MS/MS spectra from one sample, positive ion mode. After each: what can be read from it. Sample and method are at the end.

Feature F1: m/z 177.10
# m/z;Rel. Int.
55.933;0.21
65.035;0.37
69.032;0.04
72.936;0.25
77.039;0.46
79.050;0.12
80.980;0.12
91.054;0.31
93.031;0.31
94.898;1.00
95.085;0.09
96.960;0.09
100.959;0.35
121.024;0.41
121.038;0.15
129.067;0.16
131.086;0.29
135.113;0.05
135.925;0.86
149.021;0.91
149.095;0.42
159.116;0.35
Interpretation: Likely inorganic or metal-containing ion. This scan alone may not settle the call. Estimated probability 0.78. Observed at 12.7 min.

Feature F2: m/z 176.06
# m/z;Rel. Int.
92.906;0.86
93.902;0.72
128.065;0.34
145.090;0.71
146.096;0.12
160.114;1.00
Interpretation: Likely inorganic or metal-containing ion. This scan alone may not settle the call. Estimated probability 0.78. Observed at 12.7 min.

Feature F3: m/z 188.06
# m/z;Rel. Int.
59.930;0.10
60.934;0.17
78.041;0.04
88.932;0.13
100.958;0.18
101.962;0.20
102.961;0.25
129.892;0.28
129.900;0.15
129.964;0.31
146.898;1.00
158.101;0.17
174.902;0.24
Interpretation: Likely inorganic or metal-containing ion. Estimated probability 0.80. Observed at 12.7 min.

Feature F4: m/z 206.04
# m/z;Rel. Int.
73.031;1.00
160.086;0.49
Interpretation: Likely inorganic or metal-containing ion. This scan alone may not settle the call. Estimated probability 0.78. Observed at 12.7 min.

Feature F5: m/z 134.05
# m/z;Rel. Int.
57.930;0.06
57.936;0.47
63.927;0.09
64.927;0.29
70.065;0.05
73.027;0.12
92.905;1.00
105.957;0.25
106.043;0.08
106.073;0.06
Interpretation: Likely inorganic or metal-containing ion. Estimated probability 0.80. Observed at 12.7 min.

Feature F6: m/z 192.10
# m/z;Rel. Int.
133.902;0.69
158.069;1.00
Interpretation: Likely inorganic or metal-containing ion. This scan alone may not settle the call. Estimated probability 0.78. Observed at 12.7 min.

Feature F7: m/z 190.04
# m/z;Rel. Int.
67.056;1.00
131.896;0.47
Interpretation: Likely inorganic or metal-containing ion. This scan alone may not settle the call. Estimated probability 0.78. Observed at 12.8 min.

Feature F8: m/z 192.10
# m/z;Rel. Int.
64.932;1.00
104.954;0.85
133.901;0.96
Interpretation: Likely inorganic or metal-containing ion. This scan alone may not settle the call. Estimated probability 0.78. Observed at 12.8 min.

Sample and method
Mass spectrometer: ABI Sciex 5600 TripleTOF
Run type: standard
Sample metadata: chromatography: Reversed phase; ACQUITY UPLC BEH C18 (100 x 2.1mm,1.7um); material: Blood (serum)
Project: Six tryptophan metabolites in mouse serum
